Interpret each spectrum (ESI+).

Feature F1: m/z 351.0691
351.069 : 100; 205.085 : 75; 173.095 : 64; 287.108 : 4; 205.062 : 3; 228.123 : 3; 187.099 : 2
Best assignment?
Unassigned. It comes off at 2.0 min.

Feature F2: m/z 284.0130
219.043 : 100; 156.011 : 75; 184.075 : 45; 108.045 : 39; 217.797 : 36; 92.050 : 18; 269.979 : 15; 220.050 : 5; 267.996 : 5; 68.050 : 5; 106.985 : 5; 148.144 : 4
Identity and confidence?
Not annotated. It comes off at 2.3 min.

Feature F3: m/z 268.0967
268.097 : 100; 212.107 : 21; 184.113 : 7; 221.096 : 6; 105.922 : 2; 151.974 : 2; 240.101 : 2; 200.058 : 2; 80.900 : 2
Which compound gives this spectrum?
Composition C16H14NO3+; not identified further. It comes off at 3.0 min.
Candidates, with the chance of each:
- Coumarin 343, O=C(O)c1cc2cc3c4c(c2oc1=O)CCCN4CCC3 as [M+H-H2O]+: 0.30
- Cc1cc(=O)oc2c1c(=O)n1c3c(cccc23)CCC1 as [M+H]+: 0.04
- other: 0.66
Fragment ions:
- m/z 184.113 C13H14N+ (loss of C3O3)
- m/z 212.107 C14H14NO+ (loss of C2O2)
- m/z 268.097 C16H14NO3+ precursor

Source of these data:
MS platform: Q Exactive HF
Preparation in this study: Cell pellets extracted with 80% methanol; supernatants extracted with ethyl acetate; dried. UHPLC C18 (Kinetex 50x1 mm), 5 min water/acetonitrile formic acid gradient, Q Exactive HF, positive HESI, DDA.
Run details: run type: pooled QC; method: C18 LC-MS positive mode, Q Exactive HF, DDA
Data set: Botrytis-Bacillus - Interaction
